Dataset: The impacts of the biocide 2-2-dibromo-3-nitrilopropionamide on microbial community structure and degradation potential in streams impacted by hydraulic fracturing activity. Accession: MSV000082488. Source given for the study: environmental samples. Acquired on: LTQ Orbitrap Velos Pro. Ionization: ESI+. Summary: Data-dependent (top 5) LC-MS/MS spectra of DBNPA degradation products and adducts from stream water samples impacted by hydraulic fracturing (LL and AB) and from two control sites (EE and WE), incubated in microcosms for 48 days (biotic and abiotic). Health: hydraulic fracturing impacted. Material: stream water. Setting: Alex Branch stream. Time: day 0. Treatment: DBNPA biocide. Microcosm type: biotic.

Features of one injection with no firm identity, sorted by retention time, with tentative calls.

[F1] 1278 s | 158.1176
(140.1071 1000)(C8H14NO+) (114.0913 375)(C6H12NO+) (116.9763 154) (106.9920 154) (113.0598 128)(C6H9O2+) (120.0236 90) (141.1386 21)
Likely formula C8H15NO2 ([M+H]+, ion C8H16NO2+).

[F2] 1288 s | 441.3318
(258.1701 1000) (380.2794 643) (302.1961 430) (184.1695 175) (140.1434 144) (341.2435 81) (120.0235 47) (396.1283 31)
Formula candidates: C24H45N2O5+ (80% of fragment height). If C24H45N2O5+: assigned ions: 380.2794 C22H38NO4+, 341.2435 C18H33N2O4+, 302.1961 C15H28NO5+, 258.1701 C13H24NO4+, 184.1695 C11H22NO+, 140.1434 C9H18N+. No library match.

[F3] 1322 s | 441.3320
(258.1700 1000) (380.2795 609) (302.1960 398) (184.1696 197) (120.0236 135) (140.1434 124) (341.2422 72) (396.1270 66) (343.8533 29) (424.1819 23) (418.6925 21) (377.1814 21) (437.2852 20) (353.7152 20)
Low-mass fragments fit 140.1434 C9H18N+. Formula candidates: C24H45N2O5+ (62% of fragment height). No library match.

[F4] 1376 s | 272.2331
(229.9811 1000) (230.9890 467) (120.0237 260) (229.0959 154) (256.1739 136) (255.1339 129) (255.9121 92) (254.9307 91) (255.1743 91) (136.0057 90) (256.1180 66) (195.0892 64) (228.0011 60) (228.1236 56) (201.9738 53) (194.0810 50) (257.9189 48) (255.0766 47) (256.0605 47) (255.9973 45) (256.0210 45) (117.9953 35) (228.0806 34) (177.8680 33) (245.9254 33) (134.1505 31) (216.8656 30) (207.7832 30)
Ion formula probably C14H30N3O2+. This scan alone may not settle the call. Some main peaks are unassigned, so the spectrum may be mixed.

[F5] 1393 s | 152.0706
(111.0440 1000)(C6H7O2+) (120.0236 586) (125.0598 413)(C7H9O2+) (135.0441 199)(C8H7O2+) (124.0759 135)(C7H10NO+) (136.0058 100) (117.9943 98) (65.9525 78) (58.9596 77) (152.0711 77)(C8H10NO2+ precursor) (143.9953 73) (109.8932 73) (133.1401 72) (59.9628 70) (89.0844 66) (74.0835 63) (134.8306 63) (66.9581 61) (80.0102 60) (70.9781 59) (83.0436 58) (63.0956 56)
Ion formula probably C8H10NO2+. The call may need more than this one scan.

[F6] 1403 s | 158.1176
(140.1071 1000)(C8H14NO+) (114.0914 369)(C6H12NO+) (106.9920 127) (113.0597 100)(C6H9O2+) (116.9763 88) (120.0237 52) (136.0056 28) (141.1385 23)
Likely formula C8H15NO2 ([M+H]+, ion C8H16NO2+).

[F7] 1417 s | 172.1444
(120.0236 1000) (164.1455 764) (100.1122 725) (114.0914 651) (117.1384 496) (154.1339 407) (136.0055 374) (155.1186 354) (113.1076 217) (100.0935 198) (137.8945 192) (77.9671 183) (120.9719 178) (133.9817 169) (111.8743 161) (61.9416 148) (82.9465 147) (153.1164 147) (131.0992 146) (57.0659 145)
Likely formula C8H17N3O ([M+H]+, ion C8H18N3O+). Some main peaks are unassigned, so the spectrum may be mixed.

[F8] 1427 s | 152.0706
(111.0440 1000)(C6H7O2+) (120.0237 293) (125.0598 271)(C7H9O2+) (135.0440 187)(C8H7O2+) (136.0057 109) (124.0754 62)(C7H10NO+) (152.0714 58)(C8H10NO2+ precursor) (147.9695 49) (98.1151 42) (85.0242 42) (100.0678 39) (123.0713 39) (125.0358 39) (81.0656 35)
Ion formula probably C8H10NO2+. The call may need more than this one scan.

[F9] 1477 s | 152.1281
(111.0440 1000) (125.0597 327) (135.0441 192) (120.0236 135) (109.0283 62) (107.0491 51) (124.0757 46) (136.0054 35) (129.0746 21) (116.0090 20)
Ion formula probably C6H18NO3+. Another ion of the same compound would help confirm this. Some main peaks are unassigned, so the spectrum may be mixed.

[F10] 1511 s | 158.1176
(140.1070 1000)(C8H14NO+) (114.0913 369)(C6H12NO+) (113.0597 124)(C6H9O2+) (106.9920 118) (116.9764 105) (120.0237 57) (136.0056 21)
Likely formula C8H15NO2 ([M+H]+, ion C8H16NO2+).

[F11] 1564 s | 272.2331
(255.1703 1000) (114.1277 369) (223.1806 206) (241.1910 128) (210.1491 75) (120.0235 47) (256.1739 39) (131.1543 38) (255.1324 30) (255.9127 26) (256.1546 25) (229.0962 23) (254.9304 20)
Neutral losses: CH5N to 241.1910. Low-mass fragments fit 114.1277 C7H16N+. No confident formula. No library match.

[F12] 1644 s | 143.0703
(111.0441 1000)(C6H7O2+) (120.0237 485) (97.1012 127) (125.0963 101) (98.9724 95) (136.0060 86) (114.9800 82) (50.0725 59) (119.9879 57) (86.1175 56) (62.0913 55)
Ion formula probably C7H11O3+. The call may need more than this one scan.
Ranked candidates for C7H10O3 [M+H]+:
  2-methoxy-3,4-dimethyl-2H-furan-5-one, COC1OC(=O)C(C)=C1C 0.10
  5-methoxy-4,5-dimethylfuran-2-one, COC1(C)OC(=O)C=C1C 0.04
  mesifurane, COC1=C(C)OC(C)C1=O 0.03
  not listed 0.83

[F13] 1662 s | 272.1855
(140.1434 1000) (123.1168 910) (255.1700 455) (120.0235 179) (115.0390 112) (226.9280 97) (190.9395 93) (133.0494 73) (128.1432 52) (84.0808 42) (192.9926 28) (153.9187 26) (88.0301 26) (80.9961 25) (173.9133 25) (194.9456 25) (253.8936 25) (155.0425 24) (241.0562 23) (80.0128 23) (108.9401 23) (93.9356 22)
Neutral losses: C5H8O4 to 140.1434. Low-mass fragments fit 140.1434 C9H18N+, 128.1432 C8H18N+, 123.1168 C9H15+, 115.0390 C5H7O3+. No confident formula. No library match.

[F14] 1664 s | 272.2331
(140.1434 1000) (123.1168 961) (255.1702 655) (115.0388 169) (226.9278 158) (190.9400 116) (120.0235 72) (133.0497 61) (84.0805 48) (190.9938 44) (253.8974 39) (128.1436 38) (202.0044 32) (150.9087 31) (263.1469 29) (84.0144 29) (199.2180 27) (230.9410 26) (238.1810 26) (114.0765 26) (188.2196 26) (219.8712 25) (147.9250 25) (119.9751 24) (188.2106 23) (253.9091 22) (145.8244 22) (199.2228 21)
Low-mass fragments fit 140.1434 C9H18N+, 123.1168 C9H15+. No confident formula. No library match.

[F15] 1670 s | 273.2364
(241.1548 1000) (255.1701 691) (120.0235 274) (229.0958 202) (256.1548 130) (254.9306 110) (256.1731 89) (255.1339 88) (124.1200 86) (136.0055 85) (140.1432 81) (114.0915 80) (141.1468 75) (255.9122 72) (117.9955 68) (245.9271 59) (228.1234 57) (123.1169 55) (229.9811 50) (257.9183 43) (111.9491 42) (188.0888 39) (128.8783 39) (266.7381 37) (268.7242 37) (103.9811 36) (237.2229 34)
Low-mass fragments fit 140.1432 C9H18N+. No confident formula. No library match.

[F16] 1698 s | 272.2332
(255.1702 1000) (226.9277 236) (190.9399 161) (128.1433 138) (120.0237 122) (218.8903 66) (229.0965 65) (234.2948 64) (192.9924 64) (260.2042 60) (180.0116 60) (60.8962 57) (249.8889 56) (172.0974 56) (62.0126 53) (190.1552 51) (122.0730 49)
Low-mass fragments fit 128.1433 C8H18N+. No confident formula. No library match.

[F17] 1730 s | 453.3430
(435.3329 1000)(C24H43N4O3+) (453.3435 165)(C24H45N4O4+ precursor) (209.1649 122)(C12H21N2O+) (336.2281 81)(C18H30N3O3+) (434.3206 80) (226.1913 38) (210.1488 24) (417.3225 24)
[M+H]+ of C24H44N4O4; best candidate, uncertain: O=C1CCCCC(=O)NCCCCCCNC(=O)CCCCC(=O)NCCCCCCN1.
Ranked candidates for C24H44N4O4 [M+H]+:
  O=C1CCCCC(=O)NCCCCCCNC(=O)CCCCC(=O)NCCCCCCN1 0.63
  O=C1CCCCCNC(=O)CCCCCNC(=O)CCCCCNC(=O)CCCCCN1 0.08
  not listed 0.29

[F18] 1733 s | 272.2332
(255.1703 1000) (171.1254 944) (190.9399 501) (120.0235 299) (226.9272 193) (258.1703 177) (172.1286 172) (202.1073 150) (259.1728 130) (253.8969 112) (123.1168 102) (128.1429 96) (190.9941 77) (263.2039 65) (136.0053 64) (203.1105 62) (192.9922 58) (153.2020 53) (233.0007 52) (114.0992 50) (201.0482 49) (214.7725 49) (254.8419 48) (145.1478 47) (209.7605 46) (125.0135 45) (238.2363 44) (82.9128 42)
Low-mass fragments fit 128.1429 C8H18N+, 123.1168 C9H15+. No confident formula. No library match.

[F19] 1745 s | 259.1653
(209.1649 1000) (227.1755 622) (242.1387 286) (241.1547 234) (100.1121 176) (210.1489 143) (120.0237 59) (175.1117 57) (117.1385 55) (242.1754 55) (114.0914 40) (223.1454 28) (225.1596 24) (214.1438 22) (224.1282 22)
Likely formula C12H22N2O4 ([M+H]+, ion C12H23N2O4+).
